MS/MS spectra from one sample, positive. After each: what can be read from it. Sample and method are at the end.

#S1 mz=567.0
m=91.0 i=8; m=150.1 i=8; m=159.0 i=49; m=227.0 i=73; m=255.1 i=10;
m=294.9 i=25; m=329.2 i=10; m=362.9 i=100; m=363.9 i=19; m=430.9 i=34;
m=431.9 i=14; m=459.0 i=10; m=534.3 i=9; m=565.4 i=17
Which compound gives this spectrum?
Likely inorganic or metal-containing ion. This scan alone may not settle the call. Confidence 0.59. RT 645 s.

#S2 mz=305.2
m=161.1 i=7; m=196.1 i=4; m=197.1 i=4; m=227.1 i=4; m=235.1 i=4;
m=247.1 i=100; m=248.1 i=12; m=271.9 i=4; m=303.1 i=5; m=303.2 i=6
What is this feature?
Best ion formula, uncertain: C18H25O4+. Confidence 0.57. RT 181 s.

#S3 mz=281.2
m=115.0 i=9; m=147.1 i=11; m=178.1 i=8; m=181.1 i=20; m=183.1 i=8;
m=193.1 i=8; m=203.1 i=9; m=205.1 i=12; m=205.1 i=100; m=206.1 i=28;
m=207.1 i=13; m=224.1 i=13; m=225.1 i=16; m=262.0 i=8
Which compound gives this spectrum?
Best ion formula, uncertain: C16H25O4+. This scan alone may not settle the call. RT 174 s.

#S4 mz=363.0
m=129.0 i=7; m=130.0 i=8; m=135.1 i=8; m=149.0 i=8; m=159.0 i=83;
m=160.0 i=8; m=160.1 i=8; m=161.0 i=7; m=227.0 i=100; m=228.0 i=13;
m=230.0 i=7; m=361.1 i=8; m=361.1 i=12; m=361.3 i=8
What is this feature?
Likely inorganic or metal-containing ion. Confidence 0.80. RT 683 s.

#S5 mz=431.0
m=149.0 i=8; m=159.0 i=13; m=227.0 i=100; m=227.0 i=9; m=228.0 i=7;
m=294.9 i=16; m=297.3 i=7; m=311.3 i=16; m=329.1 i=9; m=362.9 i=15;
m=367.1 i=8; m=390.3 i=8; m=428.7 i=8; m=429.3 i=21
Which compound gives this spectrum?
Likely inorganic or metal-containing ion. This scan alone may not settle the call. Confidence 0.60. RT 740 s.

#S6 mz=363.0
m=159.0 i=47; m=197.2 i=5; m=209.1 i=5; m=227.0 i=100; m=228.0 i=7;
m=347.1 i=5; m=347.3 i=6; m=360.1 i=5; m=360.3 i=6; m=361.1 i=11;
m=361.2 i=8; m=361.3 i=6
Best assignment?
Likely inorganic or metal-containing ion. Confidence 0.80. RT 716 s.

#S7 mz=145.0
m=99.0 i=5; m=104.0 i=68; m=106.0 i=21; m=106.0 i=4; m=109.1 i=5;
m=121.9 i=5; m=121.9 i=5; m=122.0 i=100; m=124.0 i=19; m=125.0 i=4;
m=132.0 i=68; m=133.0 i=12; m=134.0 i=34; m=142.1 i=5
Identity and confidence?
Likely inorganic or metal-containing ion. Confidence 0.80. RT 653 s.

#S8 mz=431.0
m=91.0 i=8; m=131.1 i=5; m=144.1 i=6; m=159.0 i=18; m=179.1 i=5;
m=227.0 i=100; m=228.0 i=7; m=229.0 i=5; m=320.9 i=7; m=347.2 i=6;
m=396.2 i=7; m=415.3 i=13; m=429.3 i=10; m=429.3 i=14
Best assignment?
Likely inorganic or metal-containing ion. This scan alone may not settle the call. Confidence 0.75. RT 678 s.

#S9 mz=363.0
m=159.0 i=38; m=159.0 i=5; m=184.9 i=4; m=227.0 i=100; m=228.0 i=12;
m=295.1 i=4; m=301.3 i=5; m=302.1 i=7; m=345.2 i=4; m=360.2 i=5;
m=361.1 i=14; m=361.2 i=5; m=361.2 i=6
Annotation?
Likely inorganic or metal-containing ion. Confidence 0.80. RT 682 s.

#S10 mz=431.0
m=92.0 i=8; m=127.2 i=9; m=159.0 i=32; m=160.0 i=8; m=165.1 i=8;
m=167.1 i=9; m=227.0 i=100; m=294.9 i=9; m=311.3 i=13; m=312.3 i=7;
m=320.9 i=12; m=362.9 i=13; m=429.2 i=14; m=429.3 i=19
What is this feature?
Likely inorganic or metal-containing ion. This scan alone may not settle the call. Confidence 0.71. RT 679 s.

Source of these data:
Species: Cyanobacteria
Mass spectrometer: maXis
Preparation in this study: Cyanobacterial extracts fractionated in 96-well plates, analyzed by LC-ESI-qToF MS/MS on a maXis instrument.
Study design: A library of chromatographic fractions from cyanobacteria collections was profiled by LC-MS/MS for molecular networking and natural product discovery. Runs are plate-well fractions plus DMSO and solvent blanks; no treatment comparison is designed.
Run details: method: LC-ESI-qToF MS/MS, maXis
Dataset: Cyanobacteria
